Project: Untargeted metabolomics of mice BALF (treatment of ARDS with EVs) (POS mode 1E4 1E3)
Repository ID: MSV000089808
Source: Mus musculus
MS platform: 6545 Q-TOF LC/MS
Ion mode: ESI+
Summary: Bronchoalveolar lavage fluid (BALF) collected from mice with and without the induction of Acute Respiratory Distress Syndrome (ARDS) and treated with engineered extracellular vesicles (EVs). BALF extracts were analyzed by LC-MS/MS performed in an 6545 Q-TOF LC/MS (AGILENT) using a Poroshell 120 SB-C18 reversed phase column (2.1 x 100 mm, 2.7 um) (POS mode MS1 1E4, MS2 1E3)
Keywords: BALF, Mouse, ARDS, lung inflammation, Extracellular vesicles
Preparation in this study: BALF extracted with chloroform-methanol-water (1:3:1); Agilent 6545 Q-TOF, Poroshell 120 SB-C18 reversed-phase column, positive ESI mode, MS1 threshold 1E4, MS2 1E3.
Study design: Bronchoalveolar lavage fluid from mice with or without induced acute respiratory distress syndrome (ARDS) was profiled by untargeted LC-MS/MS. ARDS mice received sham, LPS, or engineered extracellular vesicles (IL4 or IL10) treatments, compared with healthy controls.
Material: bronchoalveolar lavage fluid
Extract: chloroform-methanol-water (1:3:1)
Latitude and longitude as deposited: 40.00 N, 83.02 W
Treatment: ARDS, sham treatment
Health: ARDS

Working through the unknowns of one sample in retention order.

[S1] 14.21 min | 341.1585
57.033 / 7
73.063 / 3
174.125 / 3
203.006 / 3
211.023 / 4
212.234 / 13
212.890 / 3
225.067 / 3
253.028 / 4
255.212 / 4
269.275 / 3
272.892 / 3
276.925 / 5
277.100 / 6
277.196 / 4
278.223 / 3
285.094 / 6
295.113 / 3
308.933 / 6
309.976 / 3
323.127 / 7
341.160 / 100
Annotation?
Neutral losses: C4H8 to 285.094. No formula scored well. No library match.

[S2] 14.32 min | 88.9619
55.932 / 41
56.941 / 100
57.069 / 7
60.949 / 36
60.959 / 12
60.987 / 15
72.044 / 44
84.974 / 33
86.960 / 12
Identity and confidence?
No formula scored well. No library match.

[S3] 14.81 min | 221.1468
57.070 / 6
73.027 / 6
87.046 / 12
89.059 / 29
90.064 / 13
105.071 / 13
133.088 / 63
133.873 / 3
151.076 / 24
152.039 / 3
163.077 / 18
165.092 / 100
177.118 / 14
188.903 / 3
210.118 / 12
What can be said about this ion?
No formula scored well. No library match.

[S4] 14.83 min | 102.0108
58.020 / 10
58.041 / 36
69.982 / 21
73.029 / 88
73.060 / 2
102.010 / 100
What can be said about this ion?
Likely inorganic or metal-containing ion. This scan alone may not settle the call. Estimated probability 0.77.

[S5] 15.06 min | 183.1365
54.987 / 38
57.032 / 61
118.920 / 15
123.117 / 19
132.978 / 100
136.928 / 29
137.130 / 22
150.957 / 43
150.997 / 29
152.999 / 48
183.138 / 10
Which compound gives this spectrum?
Neutral losses: CH2O2 to 137.130. No formula scored well. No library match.

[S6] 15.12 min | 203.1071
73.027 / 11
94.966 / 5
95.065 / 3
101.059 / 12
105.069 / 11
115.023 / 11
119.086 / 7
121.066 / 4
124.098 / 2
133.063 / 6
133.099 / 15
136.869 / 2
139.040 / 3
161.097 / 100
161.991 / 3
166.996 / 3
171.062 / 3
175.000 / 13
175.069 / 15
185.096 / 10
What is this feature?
C13H15O2+; most likely C13H14O2 as [M+H]+. No structure assigned. Estimated probability 0.82.
Ranked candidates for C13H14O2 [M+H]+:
- 22% octadecanoyl-[ACP], C=C(C)C1Cc2cc(C(C)=O)ccc2O1
- 5% CC1=CC2CC3C=CC(=O)C3(C)C2C1=O
- 73% none of these
Peaks:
- 73.027 C3H5O2+
- 101.059 C5H9O2+
- 105.069 C8H9+
- 119.086 C9H11+
- 161.097 C11H13O+
- 185.096 C13H13O+

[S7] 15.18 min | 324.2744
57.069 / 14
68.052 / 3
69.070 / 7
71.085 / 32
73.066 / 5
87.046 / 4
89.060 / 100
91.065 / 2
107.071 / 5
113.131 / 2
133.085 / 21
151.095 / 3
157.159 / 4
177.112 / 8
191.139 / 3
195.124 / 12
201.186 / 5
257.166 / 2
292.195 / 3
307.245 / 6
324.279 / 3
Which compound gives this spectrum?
Tentatively CCCCCCCCOCCOCCOCCOCCO (C16H34O5, [M+NH4]+). Likely class: Organooxygen compounds. Estimated probability 0.62.
Ranked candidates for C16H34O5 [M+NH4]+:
- 62% CCCCCCCCOCCOCCOCCOCCO
- 38% none of these
Peaks:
- 57.069 C4H9+
- 69.070 C5H9+
- 71.085 C5H11+
- 73.066 C4H9O+
- 89.060 C4H9O2+
- 107.071 C4H11O3+
- 133.085 C6H13O3+
- 157.159 C10H21O+
- 177.112 C8H17O4+
- 195.124 C8H19O5+
- 324.279 C16H38NO5+ (precursor)

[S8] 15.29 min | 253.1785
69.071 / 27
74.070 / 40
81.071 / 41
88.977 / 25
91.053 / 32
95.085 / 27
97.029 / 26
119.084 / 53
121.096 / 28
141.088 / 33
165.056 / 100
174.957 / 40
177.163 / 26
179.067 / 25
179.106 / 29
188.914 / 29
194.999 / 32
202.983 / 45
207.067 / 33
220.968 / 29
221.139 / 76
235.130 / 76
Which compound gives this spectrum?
No formula scored well. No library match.

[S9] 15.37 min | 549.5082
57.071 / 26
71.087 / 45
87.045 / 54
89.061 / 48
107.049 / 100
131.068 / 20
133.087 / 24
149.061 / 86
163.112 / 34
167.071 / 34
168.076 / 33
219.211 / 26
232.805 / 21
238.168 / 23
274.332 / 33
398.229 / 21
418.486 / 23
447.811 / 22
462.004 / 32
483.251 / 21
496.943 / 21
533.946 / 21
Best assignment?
No formula scored well. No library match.

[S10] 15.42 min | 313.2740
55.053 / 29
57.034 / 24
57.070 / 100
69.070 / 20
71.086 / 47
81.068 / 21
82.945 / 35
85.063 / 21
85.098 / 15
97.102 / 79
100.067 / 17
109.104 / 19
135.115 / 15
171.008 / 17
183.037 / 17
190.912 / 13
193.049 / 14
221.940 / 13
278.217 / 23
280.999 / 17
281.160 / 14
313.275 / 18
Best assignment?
Best ion formula, uncertain: C19H37O3+.

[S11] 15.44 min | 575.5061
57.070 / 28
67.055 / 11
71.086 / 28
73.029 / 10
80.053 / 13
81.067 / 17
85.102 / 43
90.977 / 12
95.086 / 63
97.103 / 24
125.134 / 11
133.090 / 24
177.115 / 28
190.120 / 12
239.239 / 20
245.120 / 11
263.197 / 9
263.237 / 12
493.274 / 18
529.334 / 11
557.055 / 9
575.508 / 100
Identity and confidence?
Best ion formula, uncertain: C37H67O4+.
Peaks:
- 57.070 C4H9+
- 67.055 C5H7+
- 71.086 C5H11+
- 73.029 C3H5O2+
- 85.102 C6H13+
- 95.086 C7H11+
- 97.103 C7H13+
- 125.134 C9H17+
- 239.239 C16H31O+
- 263.237 C18H31O+
- 575.508 C37H67O4+ (precursor)

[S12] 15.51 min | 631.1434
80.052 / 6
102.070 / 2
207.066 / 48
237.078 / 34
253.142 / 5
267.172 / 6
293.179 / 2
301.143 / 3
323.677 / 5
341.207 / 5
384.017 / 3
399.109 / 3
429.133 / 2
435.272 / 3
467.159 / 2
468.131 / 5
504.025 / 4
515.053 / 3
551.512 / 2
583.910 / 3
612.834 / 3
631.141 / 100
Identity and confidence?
C31H28NaO13+; most likely C31H28O13 as [M+Na]+. No structure assigned. This ion alone may not settle the call. Estimated probability 0.89.
Peaks:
- 207.066 C11H11O4+
- 237.078 C12H13O5+
- 631.141 C31H28NaO13+ (precursor)

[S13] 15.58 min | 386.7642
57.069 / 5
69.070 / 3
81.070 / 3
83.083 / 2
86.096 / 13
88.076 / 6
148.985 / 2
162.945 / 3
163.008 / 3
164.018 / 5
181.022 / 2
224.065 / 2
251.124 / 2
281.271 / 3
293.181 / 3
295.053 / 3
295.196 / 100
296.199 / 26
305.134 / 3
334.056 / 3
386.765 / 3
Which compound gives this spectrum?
No formula scored well. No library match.

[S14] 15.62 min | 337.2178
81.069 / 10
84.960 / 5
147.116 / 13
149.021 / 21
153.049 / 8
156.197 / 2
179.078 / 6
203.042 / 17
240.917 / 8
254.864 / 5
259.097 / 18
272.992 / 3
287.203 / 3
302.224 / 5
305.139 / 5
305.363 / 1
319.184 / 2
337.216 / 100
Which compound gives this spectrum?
The ion is C21H30NaO2+. This ion alone may not settle the call.

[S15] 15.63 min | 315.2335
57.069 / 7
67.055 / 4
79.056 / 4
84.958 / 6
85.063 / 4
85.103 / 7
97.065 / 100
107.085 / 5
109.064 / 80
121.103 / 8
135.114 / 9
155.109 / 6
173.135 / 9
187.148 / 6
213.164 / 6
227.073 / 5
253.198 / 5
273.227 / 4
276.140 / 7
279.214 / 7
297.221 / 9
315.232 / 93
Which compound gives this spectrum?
Tentatively progesterone, CC(=O)C1CCC2C3CCC4=CC(=O)CCC4(C)C3CCC12C (C21H30O2, [M+H]+). Estimated probability 0.51.
Ranked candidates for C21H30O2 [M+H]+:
- 51% progesterone, CC(=O)C1CCC2C3CCC4=CC(=O)CCC4(C)C3CCC12C
- 16% CC(=O)C1CCC2C1CCC1(C)C2CCC2=CC(=O)CCC21C
- 6% CC(=O)C1CCC2C3CCC4=CC(=O)CCC4C3(C)CCC12C
- 4% CC(=O)C1CCC2C3CCC4=CCC(=O)CC4(C)C3CCC12C
- 23% none of these
Peaks:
- 57.069 C4H9+
- 67.055 C5H7+
- 97.065 C6H9O+
- 107.085 C8H11+
- 109.064 C7H9O+
- 173.135 C13H17+
- 187.148 C14H19+
- 213.164 C16H21+
- 253.198 C19H25+
- 279.214 C21H27+
- 297.221 C21H29O+
- 315.232 C21H31O2+ (precursor)

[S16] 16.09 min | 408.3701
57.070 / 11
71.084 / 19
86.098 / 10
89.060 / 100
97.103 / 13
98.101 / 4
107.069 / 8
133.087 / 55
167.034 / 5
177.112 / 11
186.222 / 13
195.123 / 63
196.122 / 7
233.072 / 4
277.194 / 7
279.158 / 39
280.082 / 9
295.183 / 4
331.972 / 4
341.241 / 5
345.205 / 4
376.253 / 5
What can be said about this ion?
[M+NH4]+ of C22H46O5; a weak lead is 2-[2-[2-(2-tetradecoxyethoxy)ethoxy]ethoxy]ethanol, CCCCCCCCCCCCCCOCCOCCOCCOCCO or something close to it. Estimated probability 0.51.
Ranked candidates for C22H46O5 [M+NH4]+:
- 36% 2-[2-[2-(2-tetradecoxyethoxy)ethoxy]ethoxy]ethanol, CCCCCCCCCCCCCCOCCOCCOCCOCCO
- 64% none of these
Peaks:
- 57.070 C4H9+
- 97.103 C7H13+
- 107.069 C4H11O3+
- 186.222 C12H28N+
- 195.123 C8H19O5+

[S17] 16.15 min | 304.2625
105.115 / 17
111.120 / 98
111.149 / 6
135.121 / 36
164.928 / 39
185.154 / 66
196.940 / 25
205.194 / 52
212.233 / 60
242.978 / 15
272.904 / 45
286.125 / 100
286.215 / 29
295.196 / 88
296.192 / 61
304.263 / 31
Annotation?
The ion is C18H35NNaO+. This ion alone may not settle the call. Much of the strong signal is not assigned to this ion.

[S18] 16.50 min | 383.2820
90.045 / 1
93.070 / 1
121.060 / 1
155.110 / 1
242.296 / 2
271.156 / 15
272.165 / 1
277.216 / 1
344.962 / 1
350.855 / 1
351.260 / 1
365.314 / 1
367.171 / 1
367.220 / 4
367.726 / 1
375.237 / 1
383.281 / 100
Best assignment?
[M+H]+ of C22H38O5, probably Triton X-45(n=4), CC(C)(C)CC(C)(C)c1ccc(OCCOCCOCCOCCO)cc1. Likely class: Benzene and substituted derivatives. This scan alone may not settle the call. Estimated probability 0.71.
Ranked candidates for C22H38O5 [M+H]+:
- 71% Triton X-45(n=4), CC(C)(C)CC(C)(C)c1ccc(OCCOCCOCCOCCO)cc1
- 29% none of these
Peaks:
- 93.070 C7H9+
- 271.156 C14H23O5+ from *c1ccc(OCCOCCOCCOCCO)cc1
- 277.216 C18H29O2+ from *CCOCCOc1ccc(C(C)(C)CC(C)(C)C)cc1
- 383.281 C22H39O5+ (precursor)

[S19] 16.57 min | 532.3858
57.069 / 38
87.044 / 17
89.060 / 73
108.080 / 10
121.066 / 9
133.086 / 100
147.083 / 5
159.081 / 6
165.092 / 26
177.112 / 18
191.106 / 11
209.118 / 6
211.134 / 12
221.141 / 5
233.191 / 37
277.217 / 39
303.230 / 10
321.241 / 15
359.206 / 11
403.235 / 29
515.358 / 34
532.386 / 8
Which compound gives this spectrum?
[M+NH4]+ of C28H50O8, probably CC(C)(C)CC(C)(C)c1ccc(OCCOCCOCCOCCOCCOCCOCCO)cc1. Likely class: Benzene and substituted derivatives. Estimated probability 0.78.
Ranked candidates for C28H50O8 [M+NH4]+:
- 78% CC(C)(C)CC(C)(C)c1ccc(OCCOCCOCCOCCOCCOCCOCCO)cc1
- 22% none of these
Peaks:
- 57.069 C4H9+ from *C(C)(C)C
- 87.044 C4H7O2+
- 121.066 C8H9O+
- 159.081 C11H11O+
- 165.092 C10H13O2+
- 209.118 C12H17O3+
- 211.134 C12H19O3+
- 233.191 C16H25O+ from *CCOc1ccc(C(C)(C)CC(C)(C)C)cc1
- 277.217 C18H29O2+ from *CCOCCOc1ccc(C(C)(C)CC(C)(C)C)cc1
- 359.206 C18H31O7+
- 403.235 C20H35O8+ from *c1ccc(OCCOCCOCCOCCOCCOCCOCCO)cc1
- 515.358 C28H51O8+
- 532.386 C28H54NO8+ (precursor)

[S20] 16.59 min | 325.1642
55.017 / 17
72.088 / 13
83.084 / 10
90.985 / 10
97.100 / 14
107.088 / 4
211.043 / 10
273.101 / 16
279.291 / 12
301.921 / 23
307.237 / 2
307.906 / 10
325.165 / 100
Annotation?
No formula scored well. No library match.

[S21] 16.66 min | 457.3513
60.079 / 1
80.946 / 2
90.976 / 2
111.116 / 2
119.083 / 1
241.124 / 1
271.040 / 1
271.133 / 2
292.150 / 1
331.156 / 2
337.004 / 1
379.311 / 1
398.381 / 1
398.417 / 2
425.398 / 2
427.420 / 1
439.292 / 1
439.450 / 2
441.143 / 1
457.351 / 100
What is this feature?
The ion is C24H50NaO6+. This ion alone may not settle the call.

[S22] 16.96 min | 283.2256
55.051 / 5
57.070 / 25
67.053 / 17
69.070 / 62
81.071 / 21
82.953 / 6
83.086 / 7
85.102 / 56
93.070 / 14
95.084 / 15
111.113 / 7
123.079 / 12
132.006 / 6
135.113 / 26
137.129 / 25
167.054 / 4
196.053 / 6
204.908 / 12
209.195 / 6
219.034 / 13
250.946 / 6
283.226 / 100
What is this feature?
No formula scored well. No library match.
